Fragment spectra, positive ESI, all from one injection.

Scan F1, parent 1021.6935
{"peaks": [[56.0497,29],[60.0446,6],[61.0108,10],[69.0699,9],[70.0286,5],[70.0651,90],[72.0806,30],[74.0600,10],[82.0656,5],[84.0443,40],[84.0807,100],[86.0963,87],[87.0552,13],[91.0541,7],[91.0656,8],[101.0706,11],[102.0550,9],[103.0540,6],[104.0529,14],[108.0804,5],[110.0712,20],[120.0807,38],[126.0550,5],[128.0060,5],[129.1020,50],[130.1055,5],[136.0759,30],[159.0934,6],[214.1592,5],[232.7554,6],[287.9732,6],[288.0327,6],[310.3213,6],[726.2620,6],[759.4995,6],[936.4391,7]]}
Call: By mass alone: 136.0759 C8H10NO+, 129.1020 C6H13N2O+, 120.0807 C8H10N+, 110.0712 C5H8N3+, 103.0540 C8H7+, 102.0550 C4H8NO2+, 101.0706 C4H9N2O+, 91.0541 C7H7+, 87.0552 C3H7N2O+, 86.0963 C5H12N+, 84.0807 C5H10N+, 84.0443 C4H6NO+, 74.0600 C3H8NO+, 72.0806 C4H10N+, 70.0651 C4H8N+, 70.0286 C3H4NO+, 69.0699 C5H9+, 60.0446 C2H6NO+, 56.0497 C3H6N+. Eluted at 5.5 min.

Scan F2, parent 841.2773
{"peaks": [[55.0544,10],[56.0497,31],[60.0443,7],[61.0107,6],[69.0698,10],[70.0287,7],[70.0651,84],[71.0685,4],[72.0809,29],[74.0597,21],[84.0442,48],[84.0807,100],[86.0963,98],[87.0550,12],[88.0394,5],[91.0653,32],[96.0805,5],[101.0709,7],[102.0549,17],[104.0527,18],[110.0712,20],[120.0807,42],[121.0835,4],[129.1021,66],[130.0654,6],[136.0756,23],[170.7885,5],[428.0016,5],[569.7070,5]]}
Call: By mass alone: 136.0756 C8H10NO+, 130.0654 C9H8N+, 129.1021 C6H13N2O+, 120.0807 C8H10N+, 110.0712 C5H8N3+, 102.0549 C4H8NO2+, 101.0709 C4H9N2O+, 96.0805 C6H10N+, 88.0394 C3H6NO2+, 87.0550 C3H7N2O+, 86.0963 C5H12N+, 84.0807 C5H10N+, 84.0442 C4H6NO+, 74.0597 C3H8NO+, 72.0809 C4H10N+, 70.0651 C4H8N+, 70.0287 C3H4NO+, 69.0698 C5H9+, 60.0443 C2H6NO+, 56.0497 C3H6N+, 55.0544 C4H7+. Eluted at 5.5 min.

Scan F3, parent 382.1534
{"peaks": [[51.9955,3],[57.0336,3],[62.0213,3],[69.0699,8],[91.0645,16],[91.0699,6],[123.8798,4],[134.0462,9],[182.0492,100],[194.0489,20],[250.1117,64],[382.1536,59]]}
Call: [M+H]+ of C16H23N5O4S, probably CSc1nc(NCC=C(C)C)c2ncn(C3OC(CO)C(O)C3O)c2n1. Class: Purine nucleosides. (p = 0.77). Eluted at 5.5 min.
Peak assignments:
- 69.0699 C5H9+
- 134.0462 C5H4N5+
- 182.0492 C6H8N5S+
- 250.1117 C11H16N5S+
- 382.1536 C16H24N5O4S+ precursor
Possible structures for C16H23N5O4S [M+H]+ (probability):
- CSc1nc(NCC=C(C)C)c2ncn(C3OC(CO)C(O)C3O)c2n1 77%
- not listed 23%

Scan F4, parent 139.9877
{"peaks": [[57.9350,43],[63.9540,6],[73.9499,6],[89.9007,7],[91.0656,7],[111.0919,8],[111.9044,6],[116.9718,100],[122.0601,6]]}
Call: Reads as inorganic or metal-containing ion. This scan alone may not settle the call. (p = 0.78). Eluted at 5.5 min.

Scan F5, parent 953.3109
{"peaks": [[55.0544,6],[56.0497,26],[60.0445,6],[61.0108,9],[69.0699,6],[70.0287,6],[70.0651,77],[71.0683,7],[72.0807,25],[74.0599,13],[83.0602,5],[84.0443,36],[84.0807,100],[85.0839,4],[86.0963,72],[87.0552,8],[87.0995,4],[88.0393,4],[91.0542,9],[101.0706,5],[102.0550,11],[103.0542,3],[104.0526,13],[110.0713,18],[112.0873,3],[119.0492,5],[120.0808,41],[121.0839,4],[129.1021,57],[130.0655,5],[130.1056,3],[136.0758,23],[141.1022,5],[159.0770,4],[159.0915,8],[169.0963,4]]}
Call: By mass alone: 159.0915 C10H11N2+, 136.0758 C8H10NO+, 130.0655 C9H8N+, 129.1021 C6H13N2O+, 120.0808 C8H10N+, 110.0713 C5H8N3+, 102.0550 C4H8NO2+, 91.0542 C7H7+, 87.0552 C3H7N2O+, 86.0963 C5H12N+, 84.0807 C5H10N+, 84.0443 C4H6NO+, 83.0602 C4H7N2+, 74.0599 C3H8NO+, 72.0807 C4H10N+, 70.0651 C4H8N+, 70.0287 C3H4NO+, 69.0699 C5H9+, 60.0445 C2H6NO+, 56.0497 C3H6N+, 55.0544 C4H7+. Eluted at 5.5 min.

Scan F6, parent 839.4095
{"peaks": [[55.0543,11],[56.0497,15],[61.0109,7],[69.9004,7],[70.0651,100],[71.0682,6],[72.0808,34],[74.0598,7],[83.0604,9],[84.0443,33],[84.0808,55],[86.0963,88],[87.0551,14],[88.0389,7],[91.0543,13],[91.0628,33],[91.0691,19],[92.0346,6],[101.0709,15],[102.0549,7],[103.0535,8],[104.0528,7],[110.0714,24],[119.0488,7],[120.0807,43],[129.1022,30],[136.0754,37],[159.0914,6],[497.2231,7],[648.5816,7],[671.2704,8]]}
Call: By mass alone: 159.0914 C10H11N2+, 136.0754 C8H10NO+, 129.1022 C6H13N2O+, 120.0807 C8H10N+, 110.0714 C5H8N3+, 103.0535 C8H7+, 102.0549 C4H8NO2+, 101.0709 C4H9N2O+, 91.0543 C7H7+, 88.0389 C3H6NO2+, 87.0551 C3H7N2O+, 86.0963 C5H12N+, 84.0808 C5H10N+, 84.0443 C4H6NO+, 83.0604 C4H7N2+, 74.0598 C3H8NO+, 72.0808 C4H10N+, 70.0651 C4H8N+, 56.0497 C3H6N+, 55.0543 C4H7+. Eluted at 5.5 min.

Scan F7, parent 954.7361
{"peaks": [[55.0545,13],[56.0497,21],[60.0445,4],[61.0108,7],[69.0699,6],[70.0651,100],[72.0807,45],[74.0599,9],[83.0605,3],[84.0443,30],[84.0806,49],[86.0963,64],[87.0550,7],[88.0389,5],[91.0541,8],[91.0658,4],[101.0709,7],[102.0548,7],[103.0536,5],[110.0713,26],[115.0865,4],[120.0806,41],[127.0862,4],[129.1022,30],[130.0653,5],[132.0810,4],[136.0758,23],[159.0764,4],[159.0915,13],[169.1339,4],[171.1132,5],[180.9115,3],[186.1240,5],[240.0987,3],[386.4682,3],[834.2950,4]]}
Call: By mass alone: 171.1132 C8H15N2O2+, 159.0915 C10H11N2+, 136.0758 C8H10NO+, 130.0653 C9H8N+, 129.1022 C6H13N2O+, 120.0806 C8H10N+, 110.0713 C5H8N3+, 102.0548 C4H8NO2+, 101.0709 C4H9N2O+, 91.0541 C7H7+, 88.0389 C3H6NO2+, 87.0550 C3H7N2O+, 86.0963 C5H12N+, 84.0806 C5H10N+, 84.0443 C4H6NO+, 74.0599 C3H8NO+, 72.0807 C4H10N+, 70.0651 C4H8N+, 69.0699 C5H9+, 56.0497 C3H6N+, 55.0545 C4H7+. Eluted at 5.5 min.

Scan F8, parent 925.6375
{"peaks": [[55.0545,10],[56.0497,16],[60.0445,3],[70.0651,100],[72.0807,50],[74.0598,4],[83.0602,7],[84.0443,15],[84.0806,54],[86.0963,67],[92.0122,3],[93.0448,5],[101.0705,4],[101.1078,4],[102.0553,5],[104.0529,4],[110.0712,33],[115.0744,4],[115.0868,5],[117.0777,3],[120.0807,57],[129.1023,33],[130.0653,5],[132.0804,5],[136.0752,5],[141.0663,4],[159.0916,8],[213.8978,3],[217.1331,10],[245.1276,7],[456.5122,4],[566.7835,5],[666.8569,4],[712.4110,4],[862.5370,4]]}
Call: By mass alone: 159.0916 C10H11N2+, 136.0752 C8H10NO+, 130.0653 C9H8N+, 129.1023 C6H13N2O+, 120.0807 C8H10N+, 115.0868 C5H11N2O+, 110.0712 C5H8N3+, 86.0963 C5H12N+, 84.0806 C5H10N+, 84.0443 C4H6NO+, 83.0602 C4H7N2+, 72.0807 C4H10N+, 70.0651 C4H8N+, 56.0497 C3H6N+, 55.0545 C4H7+. Eluted at 5.5 min.

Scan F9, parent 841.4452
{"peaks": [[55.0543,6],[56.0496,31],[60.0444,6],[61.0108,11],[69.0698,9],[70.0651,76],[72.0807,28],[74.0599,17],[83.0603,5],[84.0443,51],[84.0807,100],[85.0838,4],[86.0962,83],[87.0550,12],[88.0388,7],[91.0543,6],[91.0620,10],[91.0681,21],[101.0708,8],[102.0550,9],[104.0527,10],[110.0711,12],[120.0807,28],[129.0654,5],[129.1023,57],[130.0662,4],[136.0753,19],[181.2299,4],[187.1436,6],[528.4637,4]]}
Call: By mass alone: 136.0753 C8H10NO+, 129.1023 C6H13N2O+, 129.0654 C5H9N2O2+, 120.0807 C8H10N+, 110.0711 C5H8N3+, 102.0550 C4H8NO2+, 101.0708 C4H9N2O+, 91.0543 C7H7+, 88.0388 C3H6NO2+, 87.0550 C3H7N2O+, 86.0962 C5H12N+, 84.0807 C5H10N+, 84.0443 C4H6NO+, 74.0599 C3H8NO+, 72.0807 C4H10N+, 70.0651 C4H8N+, 69.0698 C5H9+, 60.0444 C2H6NO+, 56.0496 C3H6N+, 55.0543 C4H7+. Eluted at 5.5 min.

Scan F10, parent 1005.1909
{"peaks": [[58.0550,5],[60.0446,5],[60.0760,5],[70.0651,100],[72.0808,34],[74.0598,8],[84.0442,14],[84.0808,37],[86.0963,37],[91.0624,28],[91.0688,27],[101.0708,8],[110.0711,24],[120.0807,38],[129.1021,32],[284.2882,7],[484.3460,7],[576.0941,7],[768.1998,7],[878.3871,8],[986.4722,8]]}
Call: By mass alone: 129.1021 C6H13N2O+, 120.0807 C8H10N+, 110.0711 C5H8N3+, 101.0708 C4H9N2O+, 86.0963 C5H12N+, 84.0808 C5H10N+, 84.0442 C4H6NO+, 74.0598 C3H8NO+, 72.0808 C4H10N+, 70.0651 C4H8N+, 60.0446 C2H6NO+. Eluted at 5.5 min.

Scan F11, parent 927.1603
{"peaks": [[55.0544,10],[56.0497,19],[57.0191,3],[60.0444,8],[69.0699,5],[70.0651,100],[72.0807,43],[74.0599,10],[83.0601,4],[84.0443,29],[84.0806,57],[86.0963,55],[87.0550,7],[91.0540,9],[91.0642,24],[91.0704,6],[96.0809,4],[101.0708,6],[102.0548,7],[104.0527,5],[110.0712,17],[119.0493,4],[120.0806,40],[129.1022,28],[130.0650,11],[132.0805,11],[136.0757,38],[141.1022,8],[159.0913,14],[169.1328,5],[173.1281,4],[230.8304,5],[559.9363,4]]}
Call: By mass alone: 159.0913 C10H11N2+, 141.1022 C7H13N2O+, 136.0757 C8H10NO+, 132.0805 C9H10N+, 130.0650 C9H8N+, 129.1022 C6H13N2O+, 120.0806 C8H10N+, 110.0712 C5H8N3+, 102.0548 C4H8NO2+, 101.0708 C4H9N2O+, 91.0540 C7H7+, 87.0550 C3H7N2O+, 86.0963 C5H12N+, 84.0806 C5H10N+, 84.0443 C4H6NO+, 74.0599 C3H8NO+, 72.0807 C4H10N+, 70.0651 C4H8N+, 69.0699 C5H9+, 60.0444 C2H6NO+, 56.0497 C3H6N+, 55.0544 C4H7+. Eluted at 5.5 min.

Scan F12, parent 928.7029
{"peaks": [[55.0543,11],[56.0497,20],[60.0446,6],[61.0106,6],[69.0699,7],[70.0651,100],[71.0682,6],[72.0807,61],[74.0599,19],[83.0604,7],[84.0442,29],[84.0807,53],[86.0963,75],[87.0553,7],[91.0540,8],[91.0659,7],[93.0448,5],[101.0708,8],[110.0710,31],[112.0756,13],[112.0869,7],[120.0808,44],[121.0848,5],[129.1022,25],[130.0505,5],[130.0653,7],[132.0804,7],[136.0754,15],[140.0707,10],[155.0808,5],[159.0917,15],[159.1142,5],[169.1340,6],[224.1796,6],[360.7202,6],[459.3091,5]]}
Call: By mass alone: 159.0917 C10H11N2+, 140.0707 C7H10NO2+, 136.0754 C8H10NO+, 132.0804 C9H10N+, 130.0653 C9H8N+, 129.1022 C6H13N2O+, 120.0808 C8H10N+, 112.0869 C5H10N3+, 112.0756 C6H10NO+, 110.0710 C5H8N3+, 101.0708 C4H9N2O+, 93.0448 C5H5N2+, 91.0540 C7H7+, 87.0553 C3H7N2O+, 86.0963 C5H12N+, 84.0807 C5H10N+, 84.0442 C4H6NO+, 83.0604 C4H7N2+, 74.0599 C3H8NO+, 72.0807 C4H10N+, 70.0651 C4H8N+, 69.0699 C5H9+, 60.0446 C2H6NO+, 56.0497 C3H6N+, 55.0543 C4H7+. Eluted at 5.5 min.

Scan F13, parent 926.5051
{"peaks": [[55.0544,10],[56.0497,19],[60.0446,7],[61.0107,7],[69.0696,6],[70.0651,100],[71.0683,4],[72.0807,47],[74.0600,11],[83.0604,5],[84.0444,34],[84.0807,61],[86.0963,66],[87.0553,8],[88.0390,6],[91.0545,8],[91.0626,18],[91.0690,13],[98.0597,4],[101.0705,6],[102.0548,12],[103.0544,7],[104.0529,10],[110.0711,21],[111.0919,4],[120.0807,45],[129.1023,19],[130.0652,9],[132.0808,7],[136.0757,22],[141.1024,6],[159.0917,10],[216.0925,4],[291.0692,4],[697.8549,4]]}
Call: By mass alone: 159.0917 C10H11N2+, 141.1024 C7H13N2O+, 136.0757 C8H10NO+, 132.0808 C9H10N+, 130.0652 C9H8N+, 129.1023 C6H13N2O+, 120.0807 C8H10N+, 110.0711 C5H8N3+, 103.0544 C8H7+, 102.0548 C4H8NO2+, 101.0705 C4H9N2O+, 91.0545 C7H7+, 88.0390 C3H6NO2+, 87.0553 C3H7N2O+, 86.0963 C5H12N+, 84.0807 C5H10N+, 84.0444 C4H6NO+, 83.0604 C4H7N2+, 74.0600 C3H8NO+, 72.0807 C4H10N+, 70.0651 C4H8N+, 69.0696 C5H9+, 60.0446 C2H6NO+, 56.0497 C3H6N+, 55.0544 C4H7+. Eluted at 5.5 min.

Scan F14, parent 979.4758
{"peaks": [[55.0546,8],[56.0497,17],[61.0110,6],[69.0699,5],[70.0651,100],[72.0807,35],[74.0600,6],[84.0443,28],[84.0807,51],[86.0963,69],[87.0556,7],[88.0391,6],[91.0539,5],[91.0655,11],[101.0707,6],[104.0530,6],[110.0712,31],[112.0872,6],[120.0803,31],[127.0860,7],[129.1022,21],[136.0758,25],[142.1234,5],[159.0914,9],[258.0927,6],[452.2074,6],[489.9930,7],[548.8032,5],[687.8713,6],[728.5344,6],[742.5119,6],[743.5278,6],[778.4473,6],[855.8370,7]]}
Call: By mass alone: 159.0914 C10H11N2+, 136.0758 C8H10NO+, 129.1022 C6H13N2O+, 120.0803 C8H10N+, 112.0872 C5H10N3+, 110.0712 C5H8N3+, 101.0707 C4H9N2O+, 88.0391 C3H6NO2+, 87.0556 C3H7N2O+, 86.0963 C5H12N+, 84.0807 C5H10N+, 84.0443 C4H6NO+, 74.0600 C3H8NO+, 72.0807 C4H10N+, 70.0651 C4H8N+, 56.0497 C3H6N+, 55.0546 C4H7+. Eluted at 5.5 min.

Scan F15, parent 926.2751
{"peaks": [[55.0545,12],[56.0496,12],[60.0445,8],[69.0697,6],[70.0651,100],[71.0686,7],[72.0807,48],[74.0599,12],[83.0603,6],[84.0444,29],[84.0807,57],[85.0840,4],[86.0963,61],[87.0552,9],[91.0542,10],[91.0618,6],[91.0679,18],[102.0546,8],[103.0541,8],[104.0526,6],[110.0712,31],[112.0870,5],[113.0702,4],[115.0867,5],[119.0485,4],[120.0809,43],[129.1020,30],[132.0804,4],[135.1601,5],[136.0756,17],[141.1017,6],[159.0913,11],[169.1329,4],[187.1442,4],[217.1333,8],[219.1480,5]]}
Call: Tentative composition C46H48N5O12S2+. This ion alone may not settle the call. (p = 0.61). Eluted at 5.5 min.
Peak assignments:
- 55.0545 C4H7+
- 56.0496 C3H6N+
- 60.0445 C2H6NO+
- 69.0697 C5H9+
- 70.0651 C4H8N+
- 72.0807 C4H10N+
- 74.0599 C3H8NO+
- 83.0603 C4H7N2+
- 84.0444 C4H6NO+
- 84.0807 C5H10N+
- 86.0963 C5H12N+
- 87.0552 C3H7N2O+
- 91.0542 C7H7+
- 102.0546 C4H8NO2+
- 103.0541 C8H7+
- 104.0526 C4H10NS+
- 110.0712 C5H8N3+
- 112.0870 C5H10N3+
- 113.0702 C5H9N2O+
- 115.0867 C5H11N2O+
- 120.0809 C8H10N+
- 129.1020 C6H13N2O+
- 132.0804 C9H10N+
- 136.0756 C8H10NO+
- 141.1017 C7H13N2O+
- 159.0913 C10H11N2+
- 169.1329 C9H17N2O+
- 187.1442 C9H19N2O2+
- 217.1333 C13H17N2O+

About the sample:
Source: Mus musculus
Acquired on: Q Exactive
Preparation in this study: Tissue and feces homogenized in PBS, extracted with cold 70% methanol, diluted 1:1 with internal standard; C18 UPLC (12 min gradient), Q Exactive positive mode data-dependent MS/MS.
Genotype: wild type
Material: liver
Extract: 70% methanol
Project: BAAT knockout mouse metabolome
